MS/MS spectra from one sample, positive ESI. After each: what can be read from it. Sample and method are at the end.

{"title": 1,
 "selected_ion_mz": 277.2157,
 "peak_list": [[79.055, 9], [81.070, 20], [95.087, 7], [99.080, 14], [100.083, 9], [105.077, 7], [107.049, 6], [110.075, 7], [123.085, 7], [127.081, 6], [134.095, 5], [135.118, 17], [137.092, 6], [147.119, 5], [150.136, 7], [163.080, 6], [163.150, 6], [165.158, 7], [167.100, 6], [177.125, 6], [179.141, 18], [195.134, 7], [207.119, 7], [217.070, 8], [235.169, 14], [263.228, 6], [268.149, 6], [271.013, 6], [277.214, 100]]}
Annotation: Tentative composition C18H29O2+. RT = 5.9 min

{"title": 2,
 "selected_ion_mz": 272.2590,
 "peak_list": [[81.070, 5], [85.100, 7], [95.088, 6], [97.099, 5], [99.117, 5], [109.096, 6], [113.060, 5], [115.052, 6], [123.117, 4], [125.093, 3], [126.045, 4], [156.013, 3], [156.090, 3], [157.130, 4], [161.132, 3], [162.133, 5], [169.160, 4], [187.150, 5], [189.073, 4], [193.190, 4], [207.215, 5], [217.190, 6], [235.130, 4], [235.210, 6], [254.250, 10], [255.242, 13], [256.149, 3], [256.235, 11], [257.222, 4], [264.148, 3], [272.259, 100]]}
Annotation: Tentative composition C16H34NO2+. RT = 5.9 min

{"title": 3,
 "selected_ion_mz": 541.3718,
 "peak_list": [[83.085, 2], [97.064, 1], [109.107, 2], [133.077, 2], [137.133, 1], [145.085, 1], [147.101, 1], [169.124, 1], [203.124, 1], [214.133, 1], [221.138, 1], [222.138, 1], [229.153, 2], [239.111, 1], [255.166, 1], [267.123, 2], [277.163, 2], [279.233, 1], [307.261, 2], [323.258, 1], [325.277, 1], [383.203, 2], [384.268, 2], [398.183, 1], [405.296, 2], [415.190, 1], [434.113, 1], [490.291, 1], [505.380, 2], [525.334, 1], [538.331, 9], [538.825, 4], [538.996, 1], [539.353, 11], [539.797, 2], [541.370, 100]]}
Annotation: Small ions: 137.133 C10H17+, 83.085 C6H11+. RT = 5.9 min

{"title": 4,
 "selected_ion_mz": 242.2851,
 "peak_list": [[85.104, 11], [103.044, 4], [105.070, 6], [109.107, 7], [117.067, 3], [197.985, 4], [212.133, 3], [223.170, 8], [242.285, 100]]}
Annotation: Tentative composition C16H36N+. A better scan would help confirm this. RT = 6.0 min

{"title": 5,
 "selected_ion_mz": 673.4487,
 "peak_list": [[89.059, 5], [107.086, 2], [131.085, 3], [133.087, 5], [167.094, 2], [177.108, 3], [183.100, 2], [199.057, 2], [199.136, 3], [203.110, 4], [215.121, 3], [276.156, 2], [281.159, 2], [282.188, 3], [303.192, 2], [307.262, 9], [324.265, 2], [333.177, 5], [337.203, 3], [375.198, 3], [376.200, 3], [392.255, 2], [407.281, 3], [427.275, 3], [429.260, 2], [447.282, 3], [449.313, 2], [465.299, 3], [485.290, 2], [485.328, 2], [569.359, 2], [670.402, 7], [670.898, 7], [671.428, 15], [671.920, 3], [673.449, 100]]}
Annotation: Small ions: 131.085 C10H11+, 107.086 C8H11+, 89.059 C4H9O2+. Possible markers: 89.059 (polyethylene glycol unit). RT = 6.0 min

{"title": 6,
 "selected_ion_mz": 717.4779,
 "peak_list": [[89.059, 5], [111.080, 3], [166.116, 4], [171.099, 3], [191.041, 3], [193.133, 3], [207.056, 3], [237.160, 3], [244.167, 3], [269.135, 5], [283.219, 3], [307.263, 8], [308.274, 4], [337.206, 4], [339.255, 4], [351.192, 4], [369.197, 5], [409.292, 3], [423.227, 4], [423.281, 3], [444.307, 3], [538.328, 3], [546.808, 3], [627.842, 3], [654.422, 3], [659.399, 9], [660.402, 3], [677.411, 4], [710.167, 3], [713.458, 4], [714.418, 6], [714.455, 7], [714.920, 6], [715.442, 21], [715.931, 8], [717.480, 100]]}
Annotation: Small ions: 111.080 C7H11O+, 89.059 C4H9O2+. Possible markers: 89.059 (polyethylene glycol unit). RT = 6.0 min

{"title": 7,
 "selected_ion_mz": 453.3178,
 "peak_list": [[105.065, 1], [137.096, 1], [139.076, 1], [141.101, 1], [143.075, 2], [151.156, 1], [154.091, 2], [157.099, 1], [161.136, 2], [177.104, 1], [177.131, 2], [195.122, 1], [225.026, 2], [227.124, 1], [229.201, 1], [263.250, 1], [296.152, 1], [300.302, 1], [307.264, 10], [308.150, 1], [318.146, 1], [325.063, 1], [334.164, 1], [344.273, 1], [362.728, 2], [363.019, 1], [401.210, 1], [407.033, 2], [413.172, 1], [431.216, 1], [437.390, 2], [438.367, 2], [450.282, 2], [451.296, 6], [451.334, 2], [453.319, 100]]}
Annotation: Tentative composition C24H46NaO6+. A better scan would help confirm this. RT = 6.0 min

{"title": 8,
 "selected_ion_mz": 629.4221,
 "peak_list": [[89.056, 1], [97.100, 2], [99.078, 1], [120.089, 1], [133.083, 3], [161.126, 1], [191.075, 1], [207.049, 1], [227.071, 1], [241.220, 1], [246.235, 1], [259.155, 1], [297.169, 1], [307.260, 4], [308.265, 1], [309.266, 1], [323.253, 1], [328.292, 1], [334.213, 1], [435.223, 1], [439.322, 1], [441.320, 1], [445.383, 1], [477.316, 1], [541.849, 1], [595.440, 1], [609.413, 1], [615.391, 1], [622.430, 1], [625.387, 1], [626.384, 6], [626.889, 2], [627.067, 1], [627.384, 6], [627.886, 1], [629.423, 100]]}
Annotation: Neutral losses: HF to 609.413. Small ions: 97.100 C7H13+. RT = 6.0 min

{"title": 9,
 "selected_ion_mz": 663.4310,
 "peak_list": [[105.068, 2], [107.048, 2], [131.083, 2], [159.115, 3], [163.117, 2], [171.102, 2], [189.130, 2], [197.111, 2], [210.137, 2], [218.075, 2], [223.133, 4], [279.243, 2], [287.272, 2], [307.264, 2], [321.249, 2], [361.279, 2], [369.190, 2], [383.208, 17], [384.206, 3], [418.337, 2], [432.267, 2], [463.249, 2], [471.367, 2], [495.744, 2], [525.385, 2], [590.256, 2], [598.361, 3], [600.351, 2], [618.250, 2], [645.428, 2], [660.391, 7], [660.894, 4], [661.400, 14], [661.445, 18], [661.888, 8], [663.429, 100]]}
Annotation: Tentative composition C32H64NaO12+. Another ion of the same compound would help confirm this. RT = 6.1 min

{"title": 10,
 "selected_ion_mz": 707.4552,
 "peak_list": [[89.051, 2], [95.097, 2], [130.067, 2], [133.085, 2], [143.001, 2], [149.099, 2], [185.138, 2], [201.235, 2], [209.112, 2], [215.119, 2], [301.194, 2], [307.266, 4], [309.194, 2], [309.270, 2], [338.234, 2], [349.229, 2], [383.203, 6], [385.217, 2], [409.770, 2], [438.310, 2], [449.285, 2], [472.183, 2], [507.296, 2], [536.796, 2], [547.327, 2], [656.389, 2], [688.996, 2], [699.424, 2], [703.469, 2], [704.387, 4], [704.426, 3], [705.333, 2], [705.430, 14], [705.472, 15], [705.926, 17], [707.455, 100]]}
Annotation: Tentative composition C34H68NaO13+. A better scan would help confirm this. RT = 6.1 min

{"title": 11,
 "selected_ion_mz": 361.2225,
 "peak_list": [[95.086, 8, "C7H11+"], [97.099, 7], [115.116, 5], [117.088, 5], [123.119, 7], [129.018, 50, "C5H5O4+"], [139.005, 14], [141.161, 7], [145.088, 7], [147.021, 7], [151.110, 6], [157.015, 10], [164.118, 6], [167.102, 6], [170.118, 6], [185.081, 100, "C9H13O4+"], [186.088, 13], [195.126, 5], [210.116, 6], [213.085, 8], [231.172, 7], [251.112, 8, "C10H19O7+"], [253.172, 7], [259.162, 41], [261.148, 7, "C16H21O3+"], [263.079, 6], [291.111, 5], [298.114, 6], [302.239, 5], [302.291, 5], [313.109, 8], [326.205, 7], [331.138, 5], [341.258, 5], [349.203, 7], [350.208, 6]]}
Annotation: Tentatively Tributyl citrate, CCCCOC(=O)CC(O)(CC(=O)OCCCC)C(=O)OCCCC (C18H32O7, [M+H]+). RT = 6.1 min.
Chance of each structure for C18H32O7 [M+H]+: Tributyl citrate, CCCCOC(=O)CC(O)(CC(=O)OCCCC)C(=O)OCCCC: 0.57 | tris(2-methylpropyl) 2-hydroxypropane-1,2,3-tricarboxylate, CC(C)COC(=O)CC(O)(CC(=O)OCC(C)C)C(=O)OCC(C)C: 0.14 | CCCCOC(=O)CC(O)(CC(=O)OCC(C)C)C(=O)OCCCC: 0.08 | other: 0.21

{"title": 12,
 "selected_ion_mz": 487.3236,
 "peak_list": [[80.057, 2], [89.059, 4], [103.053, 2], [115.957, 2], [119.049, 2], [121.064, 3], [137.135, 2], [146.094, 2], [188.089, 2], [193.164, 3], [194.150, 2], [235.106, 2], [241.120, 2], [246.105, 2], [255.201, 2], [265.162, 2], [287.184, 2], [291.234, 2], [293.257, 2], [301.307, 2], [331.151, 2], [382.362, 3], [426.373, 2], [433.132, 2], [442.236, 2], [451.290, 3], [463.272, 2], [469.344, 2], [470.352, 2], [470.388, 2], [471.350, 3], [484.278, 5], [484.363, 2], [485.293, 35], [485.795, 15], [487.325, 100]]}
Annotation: Tentative composition C24H48NaO8+. Another ion of the same compound would help confirm this. RT = 6.1 min

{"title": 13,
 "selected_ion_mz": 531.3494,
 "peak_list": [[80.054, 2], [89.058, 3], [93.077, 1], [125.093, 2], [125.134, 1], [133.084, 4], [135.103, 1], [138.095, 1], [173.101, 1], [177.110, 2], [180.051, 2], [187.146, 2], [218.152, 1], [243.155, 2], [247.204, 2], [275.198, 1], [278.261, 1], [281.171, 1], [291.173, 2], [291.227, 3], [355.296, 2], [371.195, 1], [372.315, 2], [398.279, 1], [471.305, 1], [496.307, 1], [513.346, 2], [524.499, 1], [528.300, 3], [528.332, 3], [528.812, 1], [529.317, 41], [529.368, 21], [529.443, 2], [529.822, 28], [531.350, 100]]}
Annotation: Tentative composition C26H52NaO9+. Another ion of the same compound would help confirm this. RT = 6.1 min

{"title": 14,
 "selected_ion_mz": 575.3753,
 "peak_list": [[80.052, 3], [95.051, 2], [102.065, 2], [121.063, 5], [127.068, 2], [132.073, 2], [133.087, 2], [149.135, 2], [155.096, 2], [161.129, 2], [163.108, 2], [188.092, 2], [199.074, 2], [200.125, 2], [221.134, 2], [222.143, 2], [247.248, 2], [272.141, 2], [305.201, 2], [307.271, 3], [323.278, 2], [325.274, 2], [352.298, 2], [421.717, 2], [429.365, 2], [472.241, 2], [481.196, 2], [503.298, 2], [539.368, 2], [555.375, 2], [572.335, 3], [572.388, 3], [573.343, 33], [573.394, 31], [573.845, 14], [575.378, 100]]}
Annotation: Tentative composition C28H56NaO10+. A better scan would help confirm this. RT = 6.1 min

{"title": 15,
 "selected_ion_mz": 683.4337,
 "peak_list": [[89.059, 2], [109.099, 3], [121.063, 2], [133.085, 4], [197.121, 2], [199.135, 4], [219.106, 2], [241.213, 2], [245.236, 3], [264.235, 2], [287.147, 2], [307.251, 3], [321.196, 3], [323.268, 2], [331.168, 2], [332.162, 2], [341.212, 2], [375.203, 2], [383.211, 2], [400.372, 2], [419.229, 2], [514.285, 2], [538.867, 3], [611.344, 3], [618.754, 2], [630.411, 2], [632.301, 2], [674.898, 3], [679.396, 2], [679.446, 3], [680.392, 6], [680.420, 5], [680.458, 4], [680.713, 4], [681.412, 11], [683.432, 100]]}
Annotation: Tentative composition C37H63O11+. A better scan would help confirm this. RT = 6.1 min
